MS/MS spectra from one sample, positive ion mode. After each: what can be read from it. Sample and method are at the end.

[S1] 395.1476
strong (>30%): 137.061 [C8H9O2+]
medium (5-30%): 91.056 [C7H7+] 119.050 [C8H7O+] 138.064 151.077 [C9H11O2+] 206.119 353.187 379.166 385.213 386.217
weak (<5%): 207.126 220.134 241.086 [C13H14NaO3+] 383.196
Annotation: C21H24NaO6+; most likely C21H24O6 as [M+Na]+. No structure assigned. Confidence 0.71. RT 274 s.
Structure candidates for C21H24O6 [M+Na]+, most likely first: Tetrahydrocurcumin, COc1cc(CCC(=O)CC(=O)CCc2ccc(O)c(OC)c2)ccc1O, p=0.19; COc1ccc(CCC(=O)CC(=O)CCc2ccc(O)c(OC)c2)cc1O, p=0.03; not listed, p=0.78

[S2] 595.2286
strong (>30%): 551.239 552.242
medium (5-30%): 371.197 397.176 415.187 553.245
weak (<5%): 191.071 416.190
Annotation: Tentative composition C27H38NaO13+. What was isolated is the M+2 isotope of that ion. RT 255 s.

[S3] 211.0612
strong (>30%): 125.025 [C6H5O3+ loss of C4H6O2]
medium (5-30%): 95.051 95.087 [C7H11+] 105.071 [C8H9+] 107.087 121.102 123.044 [C7H7O2+ loss of C3H4O3] 126.028 133.103 135.119 151.039 [C8H7O3+ loss of C2H4O2] 177.166
weak (<5%): 79.055 91.055 [C7H7+] 93.070 [C7H9+] 97.031 105.046 109.066 [C7H9O+] 109.104 111.082 119.088 137.063 137.134
Annotation: Tentative composition C10H11O5+. The call may need more than this one scan. Confidence 0.79. RT 232 s.

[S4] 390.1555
strong (>30%): 137.061 [C8H9O2+] 178.087 [C10H12NO2+] 204.067 [C11H10NO3+] 222.077 [C11H12NO4+]
medium (5-30%): 91.056 [C7H7+] 119.050 [C8H7O+] 144.045 [C9H6NO+] 146.061 [C9H8NO+] 162.056 [C9H8NO2+] 176.072 [C10H10NO2+] 179.091 190.051 [C10H8NO3+] 223.080 390.155 [C20H24NO7+ (precursor)]
weak (<5%): 138.064 172.040 [C10H6NO2+] 205.070 210.114 236.093 [C12H14NO4+]
Annotation: C20H24NO7+; most likely C20H23NO7 as [M+H]+. No structure assigned. Confidence 0.71. RT 273 s.

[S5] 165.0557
strong (>30%): 121.030 [C7H5O2+ loss of C2H4O] 122.037 [C7H6O2+•] 165.055 [C9H9O3+ (precursor)]
medium (5-30%): 66.048 77.041 78.047 79.056 91.056 94.043 105.036 109.069 123.042 133.029 [C8H5O2+ loss of CH4O] 135.045 [C8H7O2+ loss of CH2O] 137.061 [C8H9O2+ loss of CO]
weak (<5%): 93.034 [C6H5O+ loss of C3H4O2] 95.051 [C6H7O+ loss of C3H2O2] 107.050 [C7H7O+ loss of C2H2O2] 134.037 138.063 151.042
Annotation: Tentative composition C9H9O3+. May be an in-source fragment. Confidence 0.85. RT 252 s.

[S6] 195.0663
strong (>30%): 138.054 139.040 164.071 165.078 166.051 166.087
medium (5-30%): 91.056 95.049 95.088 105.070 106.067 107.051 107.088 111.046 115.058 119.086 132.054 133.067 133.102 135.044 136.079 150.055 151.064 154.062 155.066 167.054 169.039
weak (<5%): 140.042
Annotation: Tentative composition C10H11O4+. May be an in-source fragment. Some main peaks are unassigned, so the spectrum may be mixed. RT 245 s.

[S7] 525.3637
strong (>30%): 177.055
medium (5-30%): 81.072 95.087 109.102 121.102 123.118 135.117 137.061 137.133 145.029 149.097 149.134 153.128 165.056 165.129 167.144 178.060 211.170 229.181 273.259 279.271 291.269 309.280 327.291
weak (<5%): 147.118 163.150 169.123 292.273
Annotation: Tentative formulas, best first: C30H53O5S+ (96% of fragment height). Fragments with one fitting formula: 165.129 C11H17O+, 149.134 C11H17+, 137.133 C10H17+, 135.117 C10H15+, 123.118 C9H15+, 121.102 C9H13+, 109.102 C8H13+, 95.087 C7H11+. RT 262 s.

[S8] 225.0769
strong (>30%): 139.040 [C7H7O3+ loss of C4H6O2] 145.030 [C9H5O2+ loss of C2H8O3]
medium (5-30%): 91.056 [C7H7+] 95.051 107.050 [C7H7O+] 109.066 [C7H9O+] 111.045 [C6H7O2+] 123.009 123.045 [C7H7O2+] 125.061 [C7H9O2+] 140.043 147.045 [C9H7O2+ loss of C2H6O3] 149.061 [C9H9O2+ loss of C2H4O3] 151.038 153.055 [C8H9O3+ loss of C3H4O2] 163.040 [C9H7O3+ loss of C2H6O2] 165.056 [C9H9O3+ loss of C2H4O2] 177.056 [C10H9O3+ loss of CH4O2] 195.066 [C10H11O4+ loss of CH2O]
weak (<5%): 89.041 97.066 103.056 105.045 121.067 135.046 [C8H7O2+ loss of C3H6O3] 146.033 179.071 205.052
Annotation: Composition C11H13O5+; not identified further. This scan alone may not settle the call. Confidence 0.93. RT 231 s.
Structure candidates for C11H14O6 [M+H-H2O]+, most likely first: Elenolic acid, COC(=O)C1=COC(C)C(C=O)C1CC(=O)O, p=0.12; not listed, p=0.88

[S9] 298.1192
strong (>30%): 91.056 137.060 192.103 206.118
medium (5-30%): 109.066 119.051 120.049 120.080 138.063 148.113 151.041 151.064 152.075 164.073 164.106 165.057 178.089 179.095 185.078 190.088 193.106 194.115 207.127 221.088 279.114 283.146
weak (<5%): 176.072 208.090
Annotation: Fragments with one fitting formula: 148.113 C10H14N+, 109.066 C7H9O+. RT 256 s.

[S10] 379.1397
strong (>30%): 137.061 [C8H9O2+]
medium (5-30%): 119.050 [C8H7O+] 138.064 144.082 146.061 151.040 [C8H7O3+] 165.056 [C9H9O3+] 188.071 196.097
weak (<5%): 91.056 [C7H7+] 118.066
Annotation: C19H23O8+; most likely C19H22O8 as [M+H]+. No structure assigned. Confidence 0.87. RT 243 s.
Structure candidates for C19H22O8 [M+H]+, most likely first: Oleuropein aglycone, CC=C1C(O)OC=C(C(=O)OC)C1CC(=O)OCCc1ccc(O)c(O)c1, p=0.30; 2-(3,4-Dihydroxyphenylethyl)-6-epi-elenaiate, COC(=O)C1=COC(C)C(C=O)C1CC(=O)OCCc1ccc(O)c(O)c1, p=0.27; CC=C(C=O)C(CC(=O)OCCc1ccc(O)c(O)c1)C(C=O)C(=O)OC, p=0.03; not listed, p=0.40

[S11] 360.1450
strong (>30%): 121.066 [C8H9O+]
medium (5-30%): 103.056 [C8H7+] 137.061 [C8H9O2+] 151.040 [C8H7O3+] 164.071 [C9H10NO2+] 165.056 [C9H9O3+]
weak (<5%): 91.056 93.072 122.069
Annotation: Tentative composition C19H22NO6+. Confidence 0.79. RT 270 s.

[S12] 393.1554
strong (>30%): 137.061 [C8H9O2+] 165.056 [C9H9O3+]
medium (5-30%): 91.056 119.050 [C8H7O+] 138.064
weak (<5%): 151.040
Annotation: C20H25O8+; most likely C20H24O8 as [M+H]+. No structure assigned. Confidence 0.73. RT 263 s.

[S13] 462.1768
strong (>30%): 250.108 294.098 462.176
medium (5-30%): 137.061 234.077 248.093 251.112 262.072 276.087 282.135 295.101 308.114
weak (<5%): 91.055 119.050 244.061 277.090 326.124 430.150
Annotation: Tentative formulas, best first: C23H28NO9+ (90% of fragment height). If C23H28NO9+: fragment formulas: 308.114 C15H18NO6+, 294.098 C14H16NO6+, 282.135 C14H20NO5+, 276.087 C14H14NO5+, 262.072 C13H12NO5+, 250.108 C13H16NO4+, 248.093 C13H14NO4+, 234.077 C12H12NO4+, 137.061 C8H9O2+, 119.050 C8H7O+. RT 223 s.

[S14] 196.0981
strong (>30%): 164.071 [C9H10NO2+ loss of CH4O] 165.079 [C9H11NO2+•] 166.051 [C8H8NO3+ loss of C2H6] 166.088 [C9H12NO2+ loss of CH2O]
medium (5-30%): 106.066 [C7H8N+ loss of C3H6O3] 125.059 134.061 [C8H8NO+ loss of C2H6O2] 138.056 [C7H8NO2+ loss of C3H6O] 151.064 [C8H9NO2+•] 167.055 167.089 169.037 196.098 [C10H14NO3+ (precursor)]
weak (<5%): 107.051 139.062 150.058
Annotation: C10H14NO3+; most likely C10H13NO3 as [M+H]+. No structure assigned. Confidence 0.88. RT 233 s.
Structure candidates for C10H13NO3 [M+H]+, most likely first: methyl 5-(1-methoxyethyl)pyridine-3-carboxylate, COC(=O)c1cncc(C(C)OC)c1, p=0.48; not listed, p=0.52

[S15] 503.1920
strong (>30%): 121.066 [C8H9O+] 137.061 [C8H9O2+] 165.055 [C9H9O3+]
medium (5-30%): 121.102 [C9H13+] 138.064 149.097 [C10H13O+] 151.041 [C8H7O3+] 161.061 [C10H9O2+] 163.040 [C9H7O3+] 167.106 175.076 [C11H11O2+] 177.054 191.144 [C13H19O+] 193.158 199.076 [C13H11O2+] 209.155 [C13H21O2+] 251.106 271.096 279.102 [C18H15O3+] 291.103 [C19H15O3+] 311.129 [C19H19O4+] 323.129 [C20H19O4+]
weak (<5%): 137.097 139.113 [C9H15O+] 163.074 175.149 187.077 [C12H11O2+] 211.170 [C13H23O2+]
Annotation: C26H31O10+; most likely C26H30O10 as [M+H]+. No structure assigned. Confidence 0.82. RT 241 s.
Structure candidates for C26H30O10 [M+H]+, most likely first: COc1cc(C(OC(C)=O)C(COC(C)=O)Oc2ccc(C(C)OC(C)=O)cc2)ccc1OC(C)=O, p=0.10; not listed, p=0.90

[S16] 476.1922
strong (>30%): 308.114 [C15H18NO6+] 476.192 [C24H30NO9+ (precursor)]
medium (5-30%): 137.061 [C8H9O2+] 178.087 [C10H12NO2+] 204.066 [C11H10NO3+] 222.077 [C11H12NO4+] 262.108 [C14H16NO4+] 264.124 [C14H18NO4+] 290.103 [C15H16NO5+] 309.117 322.128 340.140 [C16H22NO7+] 444.166 [C23H26NO8+ loss of CH4O]
weak (<5%): 87.046 119.050 138.064 176.072 [C10H10NO2+] 190.051 276.087 [C14H14NO5+] 296.150 [C15H22NO5+] 318.135 390.155
Annotation: C24H30NO9+; most likely C24H29NO9 as [M+H]+. No structure assigned. This scan alone may not settle the call. Confidence 0.87. RT 221 s.
Structure candidates for C24H29NO9 [M+H]+, most likely first: N-feruloyl tyramine-4-O-glucoside, COc1cc(C=CC(=O)NCCc2ccc(OC3OC(CO)C(O)C(O)C3O)cc2)ccc1O, p=0.19; COc1cc(C=CC(=O)NCCc2ccc(O)cc2)ccc1OC1OC(CO)C(O)C(O)C1O, p=0.11; not listed, p=0.70

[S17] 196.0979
strong (>30%): 164.072 [C9H10NO2+ loss of CH4O] 165.078 166.051 [C8H8NO3+ loss of C2H6] 166.087 [C9H12NO2+ loss of CH2O]
medium (5-30%): 106.066 [C7H8N+ loss of C3H6O3] 134.061 [C8H8NO+ loss of C2H6O2] 138.056 [C7H8NO2+ loss of C3H6O] 150.055 [C8H8NO2+ loss of C2H6O] 151.064 [C8H9NO2+•] 167.054 167.090 169.038 196.098 [C10H14NO3+ (precursor)]
weak (<5%): 139.062
Annotation: C10H14NO3+; most likely C10H13NO3 as [M+H]+. No structure assigned. Confidence 0.88. RT 230 s.
Structure candidates for C10H13NO3 [M+H]+, most likely first: methyl 5-(1-methoxyethyl)pyridine-3-carboxylate, COC(=O)c1cncc(C(C)OC)c1, p=0.48; not listed, p=0.52

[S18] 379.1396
strong (>30%): 137.061 [C8H9O2+]
medium (5-30%): 91.056 119.050 [C8H7O+] 138.064 151.040 [C8H7O3+] 165.055 [C9H9O3+]
Annotation: C19H23O8+; most likely C19H22O8 as [M+H]+. No structure assigned. Confidence 0.90. RT 240 s.
Structure candidates for C19H22O8 [M+H]+, most likely first: Oleuropein aglycone, CC=C1C(O)OC=C(C(=O)OC)C1CC(=O)OCCc1ccc(O)c(O)c1, p=0.30; 2-(3,4-Dihydroxyphenylethyl)-6-epi-elenaiate, COC(=O)C1=COC(C)C(C=O)C1CC(=O)OCCc1ccc(O)c(O)c1, p=0.27; CC=C(C=O)C(CC(=O)OCCc1ccc(O)c(O)c1)C(C=O)C(=O)OC, p=0.03; not listed, p=0.40

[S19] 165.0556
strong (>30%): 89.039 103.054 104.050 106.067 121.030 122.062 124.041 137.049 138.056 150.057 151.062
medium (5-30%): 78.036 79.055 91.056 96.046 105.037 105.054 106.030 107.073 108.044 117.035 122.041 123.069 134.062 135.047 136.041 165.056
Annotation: Tentative composition C9H9O3+. May be an in-source fragment. Some main peaks are unassigned, so the spectrum may be mixed. RT 227 s.

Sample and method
Source given for the study: food metagenome
Instrument: maXis
Study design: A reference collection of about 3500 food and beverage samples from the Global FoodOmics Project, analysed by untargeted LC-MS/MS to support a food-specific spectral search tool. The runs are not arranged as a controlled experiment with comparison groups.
Extract: ethanol
Material: food and beverage
Method: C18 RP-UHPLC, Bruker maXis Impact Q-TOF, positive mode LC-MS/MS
Dataset: Global Foodomics dataset 3500
Tags: food
MassIVE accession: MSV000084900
